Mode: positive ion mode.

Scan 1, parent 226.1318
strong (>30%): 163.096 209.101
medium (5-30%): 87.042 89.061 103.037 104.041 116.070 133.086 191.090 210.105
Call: No formula scored well. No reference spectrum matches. Eluted at 1.0 min.

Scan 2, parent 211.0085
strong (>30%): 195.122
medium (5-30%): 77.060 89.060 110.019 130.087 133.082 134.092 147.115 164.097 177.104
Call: No formula scored well. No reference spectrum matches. Eluted at 1.1 min.

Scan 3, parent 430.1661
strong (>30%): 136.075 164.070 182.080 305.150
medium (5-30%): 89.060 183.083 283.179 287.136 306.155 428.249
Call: Fragments with one fitting formula: 89.060 C4H9O2+. Possible markers: 89.060 (polyethylene glycol unit). No formula scored well. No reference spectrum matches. Eluted at 2.3 min.

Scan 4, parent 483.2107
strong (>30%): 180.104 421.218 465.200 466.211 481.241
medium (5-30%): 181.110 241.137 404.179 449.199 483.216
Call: Mass differences fit H2O to 465.200. No formula scored well. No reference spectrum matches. Eluted at 2.6 min.

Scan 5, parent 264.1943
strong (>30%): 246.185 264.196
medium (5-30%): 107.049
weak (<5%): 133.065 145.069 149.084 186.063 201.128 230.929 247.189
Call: Tentatively Desvenlafaxine, CN(C)CC(c1ccc(O)cc1)C1(O)CCCCC1 (C16H25NO2, [M+H]+). Eluted at 2.7 min.
Candidates for C16H25NO2 [M+H]+, with the chance of each: 70% Desvenlafaxine, CN(C)CC(c1ccc(O)cc1)C1(O)CCCCC1; 30% none of these

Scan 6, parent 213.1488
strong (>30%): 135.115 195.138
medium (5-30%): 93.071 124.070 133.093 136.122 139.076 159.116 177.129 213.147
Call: Mass differences fit H2O to 195.138. The ion is C12H21O3+. A better scan would help confirm this. Some main peaks are unassigned, so the spectrum may be mixed. Eluted at 2.7 min.

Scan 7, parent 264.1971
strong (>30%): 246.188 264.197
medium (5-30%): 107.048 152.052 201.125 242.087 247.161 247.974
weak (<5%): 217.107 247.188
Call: Ion formula probably C16H26NO2+. Eluted at 2.7 min.

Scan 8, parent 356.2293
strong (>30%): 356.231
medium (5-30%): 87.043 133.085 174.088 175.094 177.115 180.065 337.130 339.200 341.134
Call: Candidate ion formulas, none certain: C15H34NO8+ (50% of fragment height). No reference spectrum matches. Eluted at 2.8 min.

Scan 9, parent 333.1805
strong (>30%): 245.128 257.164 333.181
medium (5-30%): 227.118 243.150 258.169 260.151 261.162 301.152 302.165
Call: C18H25N2O4+; most likely C18H24N2O4 as [M+H]+. No structure assigned. Eluted at 3.7 min.

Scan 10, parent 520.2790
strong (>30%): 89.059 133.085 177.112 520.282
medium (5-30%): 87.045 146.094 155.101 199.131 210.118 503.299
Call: Fragments with one fitting formula: 89.059 C4H9O2+. Possible markers: 89.059 (polyethylene glycol unit). No formula scored well. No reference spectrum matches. Eluted at 3.8 min.

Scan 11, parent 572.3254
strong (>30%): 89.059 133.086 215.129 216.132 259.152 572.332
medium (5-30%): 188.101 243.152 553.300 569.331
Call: Fragments with one fitting formula: 133.086 C6H13O3+, 89.059 C4H9O2+. Possible markers: 133.086 (polyethylene glycol unit), 89.059 (polyethylene glycol unit). No formula scored well. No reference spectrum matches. Eluted at 3.9 min.

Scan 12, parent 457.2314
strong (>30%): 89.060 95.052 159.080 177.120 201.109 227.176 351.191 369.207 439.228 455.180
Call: Fragments with one fitting formula: 89.060 C4H9O2+. Possible markers: 89.060 (polyethylene glycol unit). No formula scored well. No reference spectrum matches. Eluted at 3.9 min.

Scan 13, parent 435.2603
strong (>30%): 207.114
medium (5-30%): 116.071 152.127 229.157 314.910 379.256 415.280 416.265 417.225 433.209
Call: Ion formula probably C22H35N4O5+. A better scan would help confirm this. Eluted at 4.1 min.

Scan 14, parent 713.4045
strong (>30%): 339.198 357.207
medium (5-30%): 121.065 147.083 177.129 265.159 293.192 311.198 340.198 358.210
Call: Ion formula probably C44H57O8+. Another ion of the same compound would help confirm this. Eluted at 4.1 min.

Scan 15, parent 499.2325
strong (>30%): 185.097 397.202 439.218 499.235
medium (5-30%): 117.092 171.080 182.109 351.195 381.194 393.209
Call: Ion formula probably C28H35O8+. A better scan would help confirm this. Eluted at 4.5 min.

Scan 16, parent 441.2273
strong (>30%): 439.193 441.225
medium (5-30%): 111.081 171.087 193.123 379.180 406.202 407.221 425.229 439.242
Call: Fragments with one fitting formula: 111.081 C7H11O+. No formula scored well. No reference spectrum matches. Eluted at 4.6 min.

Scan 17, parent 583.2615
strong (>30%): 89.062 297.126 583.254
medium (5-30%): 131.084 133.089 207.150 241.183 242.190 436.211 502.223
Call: No formula scored well. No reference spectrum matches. Eluted at 4.7 min.

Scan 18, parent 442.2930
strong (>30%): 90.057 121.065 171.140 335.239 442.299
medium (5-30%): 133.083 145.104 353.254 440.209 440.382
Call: Ion formula probably C27H40NO4+. A better scan would help confirm this. Some main peaks are unassigned, so the spectrum may be mixed. Eluted at 5.1 min.

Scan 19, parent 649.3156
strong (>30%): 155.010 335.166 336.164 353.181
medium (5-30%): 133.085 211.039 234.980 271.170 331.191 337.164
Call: No formula scored well. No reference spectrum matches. Eluted at 5.4 min.

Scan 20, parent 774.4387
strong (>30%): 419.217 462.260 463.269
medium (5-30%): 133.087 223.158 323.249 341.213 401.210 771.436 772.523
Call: No formula scored well. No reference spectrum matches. Eluted at 5.4 min.

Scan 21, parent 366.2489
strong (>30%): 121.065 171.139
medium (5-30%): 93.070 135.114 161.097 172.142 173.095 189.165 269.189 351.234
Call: Fragments with one fitting formula: 171.139 C10H19O2+, 93.070 C7H9+. Candidate ion formulas, none certain: C17H36NO7+ (37% of fragment height). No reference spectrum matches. Eluted at 5.5 min.

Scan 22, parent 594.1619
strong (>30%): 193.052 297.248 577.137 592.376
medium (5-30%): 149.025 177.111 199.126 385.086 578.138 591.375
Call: Mass differences fit NH3 to 577.137. No formula scored well. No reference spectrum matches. Eluted at 6.0 min.

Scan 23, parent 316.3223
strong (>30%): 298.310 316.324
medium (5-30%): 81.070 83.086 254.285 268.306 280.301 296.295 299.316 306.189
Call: Mass differences fit 2 H2O to 280.301. Fragments with one fitting formula: 83.086 C6H11+, 81.070 C6H9+. Candidate ion formulas, none certain: C19H42NO2+ (50% of fragment height). If right, neutral C19H41NO2, [M+H]+. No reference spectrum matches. Eluted at 6.1 min.

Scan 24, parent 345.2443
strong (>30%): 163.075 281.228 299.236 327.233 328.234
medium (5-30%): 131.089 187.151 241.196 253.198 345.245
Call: Mass differences fit H2O to 327.233, CH2O2 + H2O to 281.228. The ion is C22H33O3+. A better scan would help confirm this. Eluted at 6.1 min.

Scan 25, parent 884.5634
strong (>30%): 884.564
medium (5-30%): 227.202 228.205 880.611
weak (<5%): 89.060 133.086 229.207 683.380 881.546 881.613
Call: Fragments with one fitting formula: 133.086 C6H13O3+, 89.060 C4H9O2+. No formula scored well. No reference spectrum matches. Eluted at 6.2 min.

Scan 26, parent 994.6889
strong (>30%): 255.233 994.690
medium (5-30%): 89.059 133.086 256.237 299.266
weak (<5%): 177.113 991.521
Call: Assigned ions: 255.233 C16H31O2+, 133.086 C6H13O3+. [M+NH4]+ of C48H96O19; a weak lead is CCCCCCCCCCCCCC(=O)OCCOCCOCCOCCOCCOCCOCCOCCOCCOCCOCCOCCOCCOCCOCCOCCOCCO or something close to it. Eluted at 6.8 min.
Candidates for C48H96O19 [M+NH4]+, with the chance of each: 66% CCCCCCCCCCCCCC(=O)OCCOCCOCCOCCOCCOCCOCCOCCOCCOCCOCCOCCOCCOCCOCCOCCOCCO; 34% none of these

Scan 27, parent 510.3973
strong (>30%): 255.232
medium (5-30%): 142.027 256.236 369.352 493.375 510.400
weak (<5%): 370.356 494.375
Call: [M+NH4]+ of C26H52O8; a weak lead is CCCCCCCCCCCCCC(=O)OCCOCCOCCOCCOCCOCCO or something close to it. Eluted at 6.9 min.
Candidates for C26H52O8 [M+NH4]+, with the chance of each: 59% CCCCCCCCCCCCCC(=O)OCCOCCOCCOCCOCCOCCO; 41% none of these

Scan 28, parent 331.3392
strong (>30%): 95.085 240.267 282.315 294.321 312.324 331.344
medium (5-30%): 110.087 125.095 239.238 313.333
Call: Fragments with one fitting formula: 95.085 C7H11+. No formula scored well. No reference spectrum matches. Eluted at 7.1 min.

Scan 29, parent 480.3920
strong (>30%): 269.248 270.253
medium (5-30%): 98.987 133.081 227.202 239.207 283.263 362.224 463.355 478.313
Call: No formula scored well. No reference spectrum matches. Eluted at 7.3 min.

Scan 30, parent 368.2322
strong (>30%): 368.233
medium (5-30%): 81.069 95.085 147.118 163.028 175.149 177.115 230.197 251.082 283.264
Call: Fragments with one fitting formula: 95.085 C7H11+, 81.069 C6H9+. No formula scored well. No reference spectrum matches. Eluted at 7.5 min.

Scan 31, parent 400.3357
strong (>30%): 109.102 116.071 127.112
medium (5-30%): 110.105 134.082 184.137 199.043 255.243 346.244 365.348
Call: Fragments with one fitting formula: 134.082 C5H12NO3+, 127.112 C8H15O+, 116.071 C5H10NO2+. No formula scored well. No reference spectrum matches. Eluted at 7.8 min.

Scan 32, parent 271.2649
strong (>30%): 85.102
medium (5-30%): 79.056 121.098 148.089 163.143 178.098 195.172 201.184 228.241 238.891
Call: Ion formula probably C17H35O2+. A better scan would help confirm this. Eluted at 7.9 min.

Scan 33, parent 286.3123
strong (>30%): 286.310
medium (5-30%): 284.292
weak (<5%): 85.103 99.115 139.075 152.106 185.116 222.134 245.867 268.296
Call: Ion formula probably C18H40NO+. A better scan would help confirm this. Eluted at 8.3 min.

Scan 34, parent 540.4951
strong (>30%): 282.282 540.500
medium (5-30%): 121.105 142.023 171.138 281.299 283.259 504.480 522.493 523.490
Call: Ion formula probably C33H66NO4+. A better scan would help confirm this. Eluted at 8.9 min.

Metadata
Sample origin: Homo sapiens
Instrument: maXis impact HD
Study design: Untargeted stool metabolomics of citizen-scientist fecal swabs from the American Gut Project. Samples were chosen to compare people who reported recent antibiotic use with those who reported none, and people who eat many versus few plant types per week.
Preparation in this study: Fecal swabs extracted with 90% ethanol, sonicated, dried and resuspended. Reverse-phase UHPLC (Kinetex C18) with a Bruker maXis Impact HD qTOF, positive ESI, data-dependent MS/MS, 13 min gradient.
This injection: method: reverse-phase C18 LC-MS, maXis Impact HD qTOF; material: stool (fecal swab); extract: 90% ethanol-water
Title: American Gut Phase 1 - Metabolomics
MassIVE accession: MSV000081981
